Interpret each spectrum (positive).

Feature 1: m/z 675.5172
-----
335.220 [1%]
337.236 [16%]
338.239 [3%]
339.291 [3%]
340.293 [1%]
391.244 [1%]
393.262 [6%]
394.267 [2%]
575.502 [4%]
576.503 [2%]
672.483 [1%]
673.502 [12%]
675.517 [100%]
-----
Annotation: Tentative composition C39H72NaO7+. RT = 10.5 min.
Fragment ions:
  335.220: C18H32NaO4+
  337.236: C20H33O4+
  391.244: C21H36NaO5+
  393.262: C21H38NaO5+
  675.517: C39H72NaO7+ precursor

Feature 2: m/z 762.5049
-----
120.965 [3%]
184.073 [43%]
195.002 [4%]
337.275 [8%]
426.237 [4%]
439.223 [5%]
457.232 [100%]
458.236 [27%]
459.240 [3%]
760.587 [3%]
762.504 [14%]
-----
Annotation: Likely formula C41H74NO8P ([M+Na]+, ion C41H74NNaO8P+). Class: Glycerophospholipids. RT = 10.5 min.
Fragment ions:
  426.237: C20H38NNaO5P+
  457.232: C21H39NaO7P+
  762.504: C41H74NNaO8P+ precursor
Ranked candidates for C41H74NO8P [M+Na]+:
  30% LNAPE 18:2/N-18:2, CCCCCC=CCC=CCCCCCCCC(=O)NCCOP(=O)(O)OCC(O)COC(=O)CCCCCCCC=CCC=CCCCCC
  70% something else

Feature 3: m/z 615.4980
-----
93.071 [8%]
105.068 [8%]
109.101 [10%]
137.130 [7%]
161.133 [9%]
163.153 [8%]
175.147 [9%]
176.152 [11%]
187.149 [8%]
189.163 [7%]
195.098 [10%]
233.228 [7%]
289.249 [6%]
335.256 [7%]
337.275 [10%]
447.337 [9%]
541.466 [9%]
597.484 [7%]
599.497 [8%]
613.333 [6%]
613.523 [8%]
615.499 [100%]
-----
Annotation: Ion formula C39H67O5+; adduct and structure open. RT = 10.5 min

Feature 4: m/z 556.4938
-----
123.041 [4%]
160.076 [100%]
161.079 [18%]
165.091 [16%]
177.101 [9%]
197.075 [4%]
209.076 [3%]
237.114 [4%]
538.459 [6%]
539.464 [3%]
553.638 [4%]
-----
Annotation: Tentative composition C33H66NO5+. RT = 11.2 min.
Fragment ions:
  160.076: C10H10NO+
  165.091: C10H13O2+

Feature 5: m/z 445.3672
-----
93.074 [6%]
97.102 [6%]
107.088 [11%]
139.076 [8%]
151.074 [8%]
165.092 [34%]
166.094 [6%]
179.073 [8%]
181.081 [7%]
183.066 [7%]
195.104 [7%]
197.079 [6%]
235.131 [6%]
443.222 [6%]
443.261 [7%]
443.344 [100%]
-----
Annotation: Tentative composition C29H49O3+. The call may need more than this one scan. Much of the strong signal is not assigned to this ion. RT = 10.9 min

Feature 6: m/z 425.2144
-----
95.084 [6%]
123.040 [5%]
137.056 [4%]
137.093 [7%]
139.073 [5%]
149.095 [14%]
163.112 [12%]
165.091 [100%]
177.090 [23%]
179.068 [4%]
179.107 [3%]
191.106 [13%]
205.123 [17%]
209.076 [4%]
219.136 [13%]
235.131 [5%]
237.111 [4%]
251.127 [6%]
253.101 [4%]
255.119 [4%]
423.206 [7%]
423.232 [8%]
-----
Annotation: Tentative composition C20H34NaO8+. The call may need more than this one scan. RT = 11.0 min.
Fragment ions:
  137.093: C7H14NaO+
  139.073: C6H12NaO2+
  149.095: C10H13O+
  163.112: C11H15O+
  165.091: C10H13O2+
  177.090: C11H13O2+
  179.068: C8H12NaO3+
  191.106: C12H15O2+
  205.123: C13H17O2+
  219.136: C12H20NaO2+
  235.131: C12H20NaO3+
  251.127: C14H19O4+
  255.119: C11H20NaO5+

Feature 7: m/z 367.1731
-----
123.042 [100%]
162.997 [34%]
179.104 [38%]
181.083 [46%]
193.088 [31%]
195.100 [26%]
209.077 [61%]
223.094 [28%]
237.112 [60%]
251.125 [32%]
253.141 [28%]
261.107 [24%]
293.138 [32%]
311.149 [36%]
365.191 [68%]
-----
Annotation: Tentative composition C17H28NaO7+. The call may need more than this one scan. RT = 12.1 min.
Fragment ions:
  123.042: C5H8NaO2+
  179.104: C9H16NaO2+
  181.083: C8H14NaO3+
  195.100: C9H16NaO3+
  223.094: C10H16NaO4+
  237.112: C13H17O4+
  251.125: C12H20NaO4+
  253.141: C12H22NaO4+
  293.138: C16H21O5+
  311.149: C16H23O6+

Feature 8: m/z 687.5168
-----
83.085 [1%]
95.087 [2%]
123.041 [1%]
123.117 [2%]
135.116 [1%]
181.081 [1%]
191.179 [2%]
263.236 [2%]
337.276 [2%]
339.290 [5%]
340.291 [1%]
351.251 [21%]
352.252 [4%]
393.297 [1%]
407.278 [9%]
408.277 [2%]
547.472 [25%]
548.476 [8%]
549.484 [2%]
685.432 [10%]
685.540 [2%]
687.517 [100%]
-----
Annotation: Tentative composition C40H72NaO7+. This ion alone may not settle the call. RT = 10.7 min.
Fragment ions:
  83.085: C6H11+
  123.041: C5H8NaO2+
  123.117: C9H15+
  135.116: C10H15+
  191.179: C14H23+
  263.236: C18H31O+
  339.290: C21H39O3+
  351.251: C19H36NaO4+
  393.297: C22H42NaO4+
  407.278: C24H39O5+
  547.472: C35H63O4+
  549.484: C33H66NaO4+
  687.517: C40H72NaO7+ precursor

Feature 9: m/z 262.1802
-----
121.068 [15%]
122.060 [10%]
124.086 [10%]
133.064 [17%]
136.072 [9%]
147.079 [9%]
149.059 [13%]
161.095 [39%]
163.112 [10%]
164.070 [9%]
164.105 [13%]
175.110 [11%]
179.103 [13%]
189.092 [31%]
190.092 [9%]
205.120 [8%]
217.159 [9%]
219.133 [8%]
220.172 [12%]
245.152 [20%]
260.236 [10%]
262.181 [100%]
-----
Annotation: Ion formula C16H24NO2+; adduct and structure open. This scan alone may not settle the call. RT = 13.2 min

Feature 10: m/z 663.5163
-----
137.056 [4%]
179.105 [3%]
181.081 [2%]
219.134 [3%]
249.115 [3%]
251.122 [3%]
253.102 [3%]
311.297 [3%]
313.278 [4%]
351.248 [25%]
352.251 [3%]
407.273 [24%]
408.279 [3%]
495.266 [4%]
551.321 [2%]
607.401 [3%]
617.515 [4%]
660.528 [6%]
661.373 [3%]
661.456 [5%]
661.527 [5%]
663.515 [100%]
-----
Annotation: Tentative composition C38H72NaO7+. This ion alone may not settle the call. RT = 11.0 min

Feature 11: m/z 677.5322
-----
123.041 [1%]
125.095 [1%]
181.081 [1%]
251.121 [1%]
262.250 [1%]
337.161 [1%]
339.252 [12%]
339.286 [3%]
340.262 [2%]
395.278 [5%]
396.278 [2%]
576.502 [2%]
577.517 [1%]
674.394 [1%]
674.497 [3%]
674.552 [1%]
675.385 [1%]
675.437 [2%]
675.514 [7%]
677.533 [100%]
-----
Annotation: Tentative composition C39H74NaO7+. RT = 10.8 min.
Fragment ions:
  123.041: C5H8NaO2+
  125.095: C8H13O+
  337.161: C16H26NaO6+
  339.252: C20H35O4+
  339.286: C19H40NaO3+
  395.278: C23H39O5+
  677.533: C39H74NaO7+ precursor

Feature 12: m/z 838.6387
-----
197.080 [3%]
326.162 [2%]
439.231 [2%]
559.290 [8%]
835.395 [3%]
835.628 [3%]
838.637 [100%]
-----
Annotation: Tentative composition C46H89NNaO10+. This ion alone may not settle the call. RT = 11.5 min

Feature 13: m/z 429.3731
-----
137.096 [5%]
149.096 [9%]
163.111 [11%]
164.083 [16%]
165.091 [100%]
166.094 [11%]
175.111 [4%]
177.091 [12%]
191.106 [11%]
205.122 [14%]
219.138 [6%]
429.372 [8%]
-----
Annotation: Likely formula C29H48O2 ([M+H]+, ion C29H49O2+). Class: Prenol lipids. RT = 11.3 min.
Fragment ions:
  137.096: C9H13O+
  149.096: C10H13O+
  163.111: C11H15O+
  164.083: C10H12O2+•
  165.091: C10H13O2+
  177.091: C11H13O2+
  191.106: C12H15O2+
  205.122: C13H17O2+
  219.138: C14H19O2+
  429.372: C29H49O2+ precursor
Ranked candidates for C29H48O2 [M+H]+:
  30% C=C(C)CCCC(C)CCCC(C)CCCC1(C)CCc2c(C)c(O)c(C)c(C)c2O1
  3% C=C(C)C(CCC(C)CCCC(C)C)CCC1(C)CCc2c(C)c(O)c(C)c(C)c2O1
  67% something else

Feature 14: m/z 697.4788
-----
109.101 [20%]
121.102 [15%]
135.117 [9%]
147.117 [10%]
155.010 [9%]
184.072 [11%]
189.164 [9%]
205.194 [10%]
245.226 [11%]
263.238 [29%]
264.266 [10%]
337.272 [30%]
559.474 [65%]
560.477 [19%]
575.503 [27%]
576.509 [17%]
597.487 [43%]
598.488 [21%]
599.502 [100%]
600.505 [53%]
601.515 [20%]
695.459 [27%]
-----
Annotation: Tentatively the lipid PA 36:4 (C39H69O8P, [M+H]+). RT = 10.5 min.
Fragment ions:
  109.101: C8H13+
  121.102: C9H13+
  135.117: C10H15+
  147.117: C11H15+
  155.010: C3H8O5P+
  184.072: C9H12O4+•
  189.164: C14H21+
  245.226: C18H29+
  263.238: C18H31O+
  337.272: C21H37O3+
  575.503: C37H67O4+
  576.509: C37H68O4+•
  597.487: C39H65O4+
  599.502: C39H67O4+

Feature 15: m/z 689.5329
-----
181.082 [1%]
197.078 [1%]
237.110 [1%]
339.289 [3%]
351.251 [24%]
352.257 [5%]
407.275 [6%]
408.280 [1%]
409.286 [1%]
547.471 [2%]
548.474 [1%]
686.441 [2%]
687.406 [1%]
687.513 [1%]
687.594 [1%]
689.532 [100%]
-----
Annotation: Tentative composition C40H74NaO7+. RT = 11.1 min.
Fragment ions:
  339.289: C21H39O3+
  351.251: C19H36NaO4+
  407.275: C22H40NaO5+
  689.532: C40H74NaO7+ precursor

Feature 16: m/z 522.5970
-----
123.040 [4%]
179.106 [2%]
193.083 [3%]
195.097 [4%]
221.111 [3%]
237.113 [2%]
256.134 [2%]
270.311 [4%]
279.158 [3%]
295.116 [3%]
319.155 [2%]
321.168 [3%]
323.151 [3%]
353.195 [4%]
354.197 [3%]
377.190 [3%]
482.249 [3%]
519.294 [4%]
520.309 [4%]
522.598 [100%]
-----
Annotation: Tentative composition C36H76N+. This scan alone may not settle the call. RT = 12.9 min

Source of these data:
Source given for the study: food metagenome
Instrument: maXis
Preparation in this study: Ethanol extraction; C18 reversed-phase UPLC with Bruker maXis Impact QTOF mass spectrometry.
Extract: ethanol
Method: C18 RP-UPLC, Bruker maXis Impact QTOF
Material: food
Project: ONR - Human Diet - QTOF
Accession: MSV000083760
